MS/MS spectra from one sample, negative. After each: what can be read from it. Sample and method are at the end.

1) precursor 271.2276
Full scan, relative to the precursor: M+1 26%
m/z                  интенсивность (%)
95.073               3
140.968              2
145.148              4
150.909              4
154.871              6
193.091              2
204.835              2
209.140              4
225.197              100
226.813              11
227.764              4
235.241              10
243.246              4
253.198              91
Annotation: Tentative composition C16H31O3-. Some main peaks are unassigned, so the spectrum may be mixed. RT 92.3 min. CE 35.

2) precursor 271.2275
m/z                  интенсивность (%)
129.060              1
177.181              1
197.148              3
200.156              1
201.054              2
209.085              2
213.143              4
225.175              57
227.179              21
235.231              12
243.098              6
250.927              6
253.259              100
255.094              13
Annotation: Tentative composition C16H31O3-. Some main peaks are unassigned, so the spectrum may be mixed. RT 93.0 min. CE 35.

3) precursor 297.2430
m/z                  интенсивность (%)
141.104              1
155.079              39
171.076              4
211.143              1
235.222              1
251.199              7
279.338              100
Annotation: Tentative composition C18H33O3-. This scan alone may not settle the call. Some main peaks are unassigned, so the spectrum may be mixed. RT 92.1 min. CE 35.

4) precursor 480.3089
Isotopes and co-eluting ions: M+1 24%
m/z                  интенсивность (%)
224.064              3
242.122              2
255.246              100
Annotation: Tentative composition C23H47NO7P-. Another ion of the same compound would help confirm this. Some main peaks are unassigned, so the spectrum may be mixed. RT 93.2 min. CE 35.

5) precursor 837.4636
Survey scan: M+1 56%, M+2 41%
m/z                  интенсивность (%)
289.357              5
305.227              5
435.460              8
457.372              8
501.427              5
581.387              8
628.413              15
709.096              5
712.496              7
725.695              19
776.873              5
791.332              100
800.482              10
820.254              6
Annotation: Tentative composition C44H69O15-. Some main peaks are unassigned, so the spectrum may be mixed. RT 93.1 min. CE 35.

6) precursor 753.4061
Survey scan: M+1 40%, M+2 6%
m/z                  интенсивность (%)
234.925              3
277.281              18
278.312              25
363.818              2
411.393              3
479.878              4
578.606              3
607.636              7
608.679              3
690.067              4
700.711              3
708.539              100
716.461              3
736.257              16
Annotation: Tentative composition C39H61O14-. Some main peaks are unassigned, so the spectrum may be mixed. RT 92.8 min. CE 35.

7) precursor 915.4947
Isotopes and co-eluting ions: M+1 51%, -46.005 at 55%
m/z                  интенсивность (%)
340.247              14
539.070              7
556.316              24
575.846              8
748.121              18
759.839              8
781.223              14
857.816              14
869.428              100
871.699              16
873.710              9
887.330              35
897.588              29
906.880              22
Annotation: Tentative composition C46H75O18-. Another ion of the same compound would help confirm this. Some main peaks are unassigned, so the spectrum may be mixed. RT 91.3 min. CE 35.

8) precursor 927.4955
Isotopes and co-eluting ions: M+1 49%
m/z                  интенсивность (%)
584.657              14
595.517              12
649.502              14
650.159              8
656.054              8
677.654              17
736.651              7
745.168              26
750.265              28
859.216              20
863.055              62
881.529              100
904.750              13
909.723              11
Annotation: Tentative composition C47H75O18-. This scan alone may not settle the call. Some main peaks are unassigned, so the spectrum may be mixed. RT 92.4 min. CE 35.

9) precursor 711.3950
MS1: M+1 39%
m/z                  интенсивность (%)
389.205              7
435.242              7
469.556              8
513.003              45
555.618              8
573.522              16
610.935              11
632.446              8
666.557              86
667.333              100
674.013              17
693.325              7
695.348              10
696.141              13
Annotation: Tentative composition C37H59O13-. Some main peaks are unassigned, so the spectrum may be mixed. RT 91.7 min. CE 35.

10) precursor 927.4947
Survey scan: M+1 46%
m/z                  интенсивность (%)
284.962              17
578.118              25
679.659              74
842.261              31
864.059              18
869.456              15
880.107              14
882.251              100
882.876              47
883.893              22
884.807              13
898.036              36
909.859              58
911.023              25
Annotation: Tentative composition C47H75O18-. This scan alone may not settle the call. Some main peaks are unassigned, so the spectrum may be mixed. RT 91.9 min. CE 35.

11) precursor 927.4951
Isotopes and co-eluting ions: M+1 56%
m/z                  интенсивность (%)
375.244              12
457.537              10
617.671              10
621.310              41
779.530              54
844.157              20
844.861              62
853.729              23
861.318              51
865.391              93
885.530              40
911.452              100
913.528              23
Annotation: Tentative composition C47H75O18-. Some main peaks are unassigned, so the spectrum may be mixed. RT 92.1 min. CE 35.

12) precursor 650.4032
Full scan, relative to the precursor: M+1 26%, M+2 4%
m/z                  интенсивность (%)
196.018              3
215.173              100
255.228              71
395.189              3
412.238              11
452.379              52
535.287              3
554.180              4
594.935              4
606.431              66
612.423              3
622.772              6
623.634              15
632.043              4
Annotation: Tentative composition C32H61NO10P-. Some main peaks are unassigned, so the spectrum may be mixed. RT 93.0 min. CE 35.

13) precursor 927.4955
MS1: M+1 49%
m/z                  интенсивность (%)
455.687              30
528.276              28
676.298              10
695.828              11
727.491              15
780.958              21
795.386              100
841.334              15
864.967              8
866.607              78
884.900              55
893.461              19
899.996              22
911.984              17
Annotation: Tentative composition C47H75O18-. This scan alone may not settle the call. Some main peaks are unassigned, so the spectrum may be mixed. RT 92.5 min. CE 35.

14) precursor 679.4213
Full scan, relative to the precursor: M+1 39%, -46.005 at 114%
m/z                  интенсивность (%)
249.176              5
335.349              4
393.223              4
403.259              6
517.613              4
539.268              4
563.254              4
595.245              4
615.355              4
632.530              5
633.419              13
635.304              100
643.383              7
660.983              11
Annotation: Tentative composition C41H59O8-. Some main peaks are unassigned, so the spectrum may be mixed. RT 91.7 min. CE 35.

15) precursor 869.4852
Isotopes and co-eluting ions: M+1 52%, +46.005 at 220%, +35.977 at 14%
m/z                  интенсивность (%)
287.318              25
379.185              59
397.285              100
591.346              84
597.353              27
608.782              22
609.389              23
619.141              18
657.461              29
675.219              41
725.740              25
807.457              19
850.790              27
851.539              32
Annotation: Tentative composition C45H74O14P-. This scan alone may not settle the call. RT 92.0 min. CE 35.

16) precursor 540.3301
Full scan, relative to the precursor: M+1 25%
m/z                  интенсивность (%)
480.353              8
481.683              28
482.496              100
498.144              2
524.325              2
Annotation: Tentative composition C25H51NO9P-. Some main peaks are unassigned, so the spectrum may be mixed. RT 93.2 min. CE 35.

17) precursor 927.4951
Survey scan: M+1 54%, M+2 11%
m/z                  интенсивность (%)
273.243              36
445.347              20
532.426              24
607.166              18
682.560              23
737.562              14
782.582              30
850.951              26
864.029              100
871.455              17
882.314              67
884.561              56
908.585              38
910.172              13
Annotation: Tentative composition C47H75O18-. This scan alone may not settle the call. Some main peaks are unassigned, so the spectrum may be mixed. RT 92.5 min. CE 35.

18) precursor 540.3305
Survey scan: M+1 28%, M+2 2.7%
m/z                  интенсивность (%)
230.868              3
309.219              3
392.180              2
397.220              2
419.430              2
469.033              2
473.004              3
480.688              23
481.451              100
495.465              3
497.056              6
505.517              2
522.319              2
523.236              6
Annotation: Tentative composition C25H51NO9P-. Some main peaks are unassigned, so the spectrum may be mixed. RT 92.3 min. CE 35.

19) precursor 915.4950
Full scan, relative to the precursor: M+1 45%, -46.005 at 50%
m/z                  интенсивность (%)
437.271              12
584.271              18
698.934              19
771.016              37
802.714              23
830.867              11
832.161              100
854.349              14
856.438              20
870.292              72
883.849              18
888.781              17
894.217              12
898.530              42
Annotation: Tentative composition C46H75O18-. Another ion of the same compound would help confirm this. Some main peaks are unassigned, so the spectrum may be mixed. RT 91.4 min. CE 35.

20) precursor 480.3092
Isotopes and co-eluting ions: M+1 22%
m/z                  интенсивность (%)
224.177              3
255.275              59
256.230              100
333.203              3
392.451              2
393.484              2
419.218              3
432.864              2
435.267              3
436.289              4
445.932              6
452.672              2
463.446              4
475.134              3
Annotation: Tentative composition C23H47NO7P-. Another ion of the same compound would help confirm this. RT 93.7 min. CE 35.

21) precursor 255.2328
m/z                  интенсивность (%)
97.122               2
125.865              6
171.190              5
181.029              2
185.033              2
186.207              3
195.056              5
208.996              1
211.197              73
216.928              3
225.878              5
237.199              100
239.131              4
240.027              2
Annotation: Tentative composition C16H31O2-. Some main peaks are unassigned, so the spectrum may be mixed. RT 93.6 min. CE 35.

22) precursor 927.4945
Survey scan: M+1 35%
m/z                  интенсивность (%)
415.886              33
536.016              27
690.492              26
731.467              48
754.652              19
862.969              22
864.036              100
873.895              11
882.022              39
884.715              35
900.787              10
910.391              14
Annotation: Tentative composition C47H75O18-. This scan alone may not settle the call. Some main peaks are unassigned, so the spectrum may be mixed. RT 92.5 min. CE 35.

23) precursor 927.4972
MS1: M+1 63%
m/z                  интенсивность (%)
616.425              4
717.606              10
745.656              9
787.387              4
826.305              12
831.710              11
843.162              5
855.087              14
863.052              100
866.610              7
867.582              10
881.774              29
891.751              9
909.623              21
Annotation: Tentative composition C47H75O18-. This scan alone may not settle the call. Some main peaks are unassigned, so the spectrum may be mixed. RT 91.8 min. CE 35.

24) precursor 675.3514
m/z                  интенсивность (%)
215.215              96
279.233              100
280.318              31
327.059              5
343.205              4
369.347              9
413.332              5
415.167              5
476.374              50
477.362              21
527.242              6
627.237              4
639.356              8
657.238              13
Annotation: Tentative composition C33H56O12P-. The spectrum may be mixed. RT 91.2 min. CE 35.

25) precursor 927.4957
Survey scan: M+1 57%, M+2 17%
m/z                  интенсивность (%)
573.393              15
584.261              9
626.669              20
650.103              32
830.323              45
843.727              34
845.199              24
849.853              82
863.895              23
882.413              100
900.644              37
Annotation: Tentative composition C47H75O18-. This scan alone may not settle the call. Some main peaks are unassigned, so the spectrum may be mixed. RT 91.9 min. CE 35.

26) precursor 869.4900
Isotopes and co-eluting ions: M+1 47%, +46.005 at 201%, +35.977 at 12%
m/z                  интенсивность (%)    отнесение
287.133              7
379.140              63                   C19H23O8-
397.276              91                   C26H37O3-
415.274              24
443.177              12                   C17H31O13-
591.359              100                  C26H55O14-
609.227              59
657.059              73
675.185              30
713.376              11                   C36H57O14-
823.728              12
825.267              16
850.719              27
851.376              12
Annotation: Tentative composition C45H73O16-. Confidence 0.58. RT 91.4 min. CE 35.

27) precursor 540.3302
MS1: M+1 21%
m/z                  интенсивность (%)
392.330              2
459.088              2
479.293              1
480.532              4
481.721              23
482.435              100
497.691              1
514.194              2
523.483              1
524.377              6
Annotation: Tentative composition C25H51NO9P-. Some main peaks are unassigned, so the spectrum may be mixed. RT 92.6 min. CE 35.

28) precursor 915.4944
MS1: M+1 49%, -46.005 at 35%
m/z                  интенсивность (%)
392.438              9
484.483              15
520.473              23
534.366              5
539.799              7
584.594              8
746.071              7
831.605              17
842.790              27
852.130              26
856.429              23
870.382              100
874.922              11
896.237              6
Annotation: Tentative composition C46H75O18-. Another ion of the same compound would help confirm this. Some main peaks are unassigned, so the spectrum may be mixed. RT 91.4 min. CE 35.

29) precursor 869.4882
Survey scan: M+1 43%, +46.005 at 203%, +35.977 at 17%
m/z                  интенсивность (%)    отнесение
277.193              46
379.214              54                   C21H31O6-
380.201              21                   C24H28O4-•
397.313              79                   C27H41O2-
416.397              13
591.283              100                  C31H43O11-
592.327              42                   C32H48O10-•
609.274              37                   C27H45O15-
610.052              14
657.165              38
658.208              14
675.126              27
676.540              15
852.499              18
Annotation: Tentative composition C45H73O16-. This scan alone may not settle the call. Confidence 0.76. RT 91.4 min. CE 35.

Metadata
Listed for the study as a whole: Petroselinum crispum, blank sample
Acquired on: LTQ-FT (Thermo Fisher Scientific)
Sample metadata: organism: Petroselinum crispum; tissue: shoot; treatment: cultivation shelf grown
Title: LC-MS analysis of parsley
